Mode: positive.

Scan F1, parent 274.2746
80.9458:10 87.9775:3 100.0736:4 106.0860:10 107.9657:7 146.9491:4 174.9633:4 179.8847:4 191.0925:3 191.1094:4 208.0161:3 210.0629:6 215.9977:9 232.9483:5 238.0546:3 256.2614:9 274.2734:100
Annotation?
Ion formula C16H36NO2+; adduct and structure open. It comes off at 14.3 min.

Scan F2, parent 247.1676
80.9468:20 124.0875:100[C6H10N3+] 125.0842:9 148.0883:5 158.9838:6 247.1689:19[C12H19N6+ precursor]
What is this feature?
Ion formula probably C12H19N6+. This scan alone may not settle the call. It comes off at 14.3 min.

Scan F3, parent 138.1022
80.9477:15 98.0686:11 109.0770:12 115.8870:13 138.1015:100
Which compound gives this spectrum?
Ion formula probably C7H12N3+. It comes off at 14.3 min.

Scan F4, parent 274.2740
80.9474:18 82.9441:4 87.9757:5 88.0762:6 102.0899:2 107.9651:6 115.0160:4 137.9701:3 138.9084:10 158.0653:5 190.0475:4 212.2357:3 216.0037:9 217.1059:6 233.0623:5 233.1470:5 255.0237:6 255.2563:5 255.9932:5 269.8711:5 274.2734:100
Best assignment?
Ion formula probably C16H36NO2+. It comes off at 14.2 min.

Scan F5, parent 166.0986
83.0590:12 97.0406:7[C4H5N2O+ (C4H7N lost)] 107.0594:6[C6H7N2+ (C2H5NO lost)] 108.0049:7 124.0876:43[C6H10N3+ (C2H2O lost)] 125.0842:10 125.1054:11 133.9806:6 136.9553:8 148.0844:11 149.0717:19[C8H9N2O+ (NH3 lost)] 166.0973:100[C8H12N3O+ precursor]
Identity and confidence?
C8H12N3O+; most likely C8H11N3O as [M+H]+. No structure assigned. This scan alone may not settle the call. It comes off at 14.2 min.
Ranked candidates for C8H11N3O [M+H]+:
N-(2,5-dimethylpyrimidin-4-yl)acetamide, CC(=O)Nc1nc(C)ncc1C (in silico), p=7%
CC(=O)Nc1cnc(C)nc1C (in silico), p=3%
CC(=O)Nc1nc(C)cnc1C (in silico), p=3%
none of these, p=87%

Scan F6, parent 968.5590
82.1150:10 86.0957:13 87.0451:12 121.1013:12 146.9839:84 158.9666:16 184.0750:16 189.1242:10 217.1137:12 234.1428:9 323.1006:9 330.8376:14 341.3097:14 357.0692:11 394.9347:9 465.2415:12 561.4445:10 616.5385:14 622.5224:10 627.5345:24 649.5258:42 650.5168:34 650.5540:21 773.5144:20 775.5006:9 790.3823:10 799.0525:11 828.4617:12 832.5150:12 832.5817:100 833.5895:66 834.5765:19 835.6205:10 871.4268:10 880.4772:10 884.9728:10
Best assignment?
Formula: undetermined. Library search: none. It comes off at 14.3 min.

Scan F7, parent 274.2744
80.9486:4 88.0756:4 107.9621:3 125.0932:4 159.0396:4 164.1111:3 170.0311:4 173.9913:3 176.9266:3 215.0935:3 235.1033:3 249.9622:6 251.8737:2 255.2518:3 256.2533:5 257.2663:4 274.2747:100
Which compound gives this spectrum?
Ion formula probably C16H36NO2+. It comes off at 14.3 min.

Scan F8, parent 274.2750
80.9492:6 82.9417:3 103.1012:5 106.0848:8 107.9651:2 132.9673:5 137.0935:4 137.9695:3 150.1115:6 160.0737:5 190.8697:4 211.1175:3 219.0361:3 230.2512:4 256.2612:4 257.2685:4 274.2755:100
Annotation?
Ion formula probably C16H36NO2+. This scan alone may not settle the call. It comes off at 14.2 min.

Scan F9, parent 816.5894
86.0968:6[C5H12N+] 124.9999:8[C2H6O4P+] 184.0732:100 185.0757:23 186.0789:10 812.6043:21 813.6164:10 813.6802:5 814.6795:4 816.5857:9[C48H83NO7P+ precursor]
Identity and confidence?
Tentatively the lipid PC O-40:8 (C48H82NO7P, [M+H]+). This scan alone may not settle the call. It comes off at 14.3 min.

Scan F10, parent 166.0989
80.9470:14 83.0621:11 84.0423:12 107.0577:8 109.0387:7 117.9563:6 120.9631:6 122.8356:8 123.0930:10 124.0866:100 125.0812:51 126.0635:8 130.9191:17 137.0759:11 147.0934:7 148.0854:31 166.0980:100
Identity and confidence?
Ion formula probably C6H17NO2P+. Possibly formed in the source. It comes off at 14.2 min.

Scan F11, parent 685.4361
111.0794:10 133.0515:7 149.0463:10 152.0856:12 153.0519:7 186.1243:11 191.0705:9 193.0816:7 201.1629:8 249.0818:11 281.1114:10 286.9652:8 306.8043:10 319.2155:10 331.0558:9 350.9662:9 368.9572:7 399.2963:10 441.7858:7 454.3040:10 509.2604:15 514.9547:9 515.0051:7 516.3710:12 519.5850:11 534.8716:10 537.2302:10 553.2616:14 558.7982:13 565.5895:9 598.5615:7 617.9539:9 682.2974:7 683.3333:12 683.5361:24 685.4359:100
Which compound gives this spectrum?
Ion formula probably C42H63NaO4P+. Another ion of the same compound would help confirm this. It comes off at 14.3 min.

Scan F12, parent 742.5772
80.9469:4 82.9444:4 105.0691:4[C8H9+] 125.0000:4[C2H6O4P+] 146.9788:4 179.0712:6[C10H11O3+] 182.8950:4 184.0732:100 185.0802:8[C9H13O4+] 187.0763:6[C12H11O2+] 205.1437:6[C10H21O4+] 216.0320:5 249.0896:7 262.1536:6 282.2848:4 301.9959:6 306.2831:10 337.0483:4 393.8914:5 397.1896:5 449.2120:6 457.1378:8 482.9787:4 513.6649:4 560.5165:6 569.1859:4 577.7302:4 578.8546:5 655.1096:6 656.9556:6 659.9760:6 740.6968:11 742.5737:33[C42H81NO7P+ precursor]
What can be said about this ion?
Probably PC O-34:3, C42H80NO7P, as [M+H]+. It comes off at 14.2 min.

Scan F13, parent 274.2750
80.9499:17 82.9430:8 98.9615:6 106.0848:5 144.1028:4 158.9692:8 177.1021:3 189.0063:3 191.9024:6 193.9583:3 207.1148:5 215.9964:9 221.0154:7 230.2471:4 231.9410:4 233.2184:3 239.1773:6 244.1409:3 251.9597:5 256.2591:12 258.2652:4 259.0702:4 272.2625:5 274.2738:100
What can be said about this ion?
Ion formula probably C16H36NO2+. This scan alone may not settle the call. It comes off at 14.3 min.

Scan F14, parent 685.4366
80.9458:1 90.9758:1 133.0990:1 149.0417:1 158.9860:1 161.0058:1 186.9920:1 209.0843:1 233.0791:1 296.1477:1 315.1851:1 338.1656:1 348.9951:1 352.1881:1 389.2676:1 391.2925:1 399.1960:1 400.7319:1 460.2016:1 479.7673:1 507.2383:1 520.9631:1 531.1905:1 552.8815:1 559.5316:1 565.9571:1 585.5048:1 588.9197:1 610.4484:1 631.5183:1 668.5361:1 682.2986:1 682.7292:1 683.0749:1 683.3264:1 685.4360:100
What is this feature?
Ion formula C42H63NaO4P+; adduct and structure open. Another ion of the same compound would help confirm this. It comes off at 14.4 min.

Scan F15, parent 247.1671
80.9473:5 124.0876:100[C6H10N3+] 125.0914:5 148.0885:13 189.1138:4[C10H13N4+ (C2H6N2 lost)] 247.1661:12[C12H19N6+ precursor]
Identity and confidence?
Ion formula probably C12H19N6+. This scan alone may not settle the call. It comes off at 14.4 min.

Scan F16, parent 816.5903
124.9992:13[C2H6O4P+] 146.9805:8 184.0733:100 185.0763:20 186.0774:13 812.6170:28 813.6098:16 814.6373:5 816.5917:9[C48H83NO7P+ precursor]
What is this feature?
Tentatively the lipid PC O-40:8 (C48H82NO7P, [M+H]+). This scan alone may not settle the call. It comes off at 14.2 min.

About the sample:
Source: Homo sapiens
MS platform: maXis 4G
Preparation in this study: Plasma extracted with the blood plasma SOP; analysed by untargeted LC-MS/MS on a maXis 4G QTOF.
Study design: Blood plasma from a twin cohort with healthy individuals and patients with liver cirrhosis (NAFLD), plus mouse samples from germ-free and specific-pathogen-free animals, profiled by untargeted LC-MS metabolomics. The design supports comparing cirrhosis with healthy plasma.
Material: blood plasma
Clinical group: liver cirrhosis
Study: Nobel twin study blood plasma
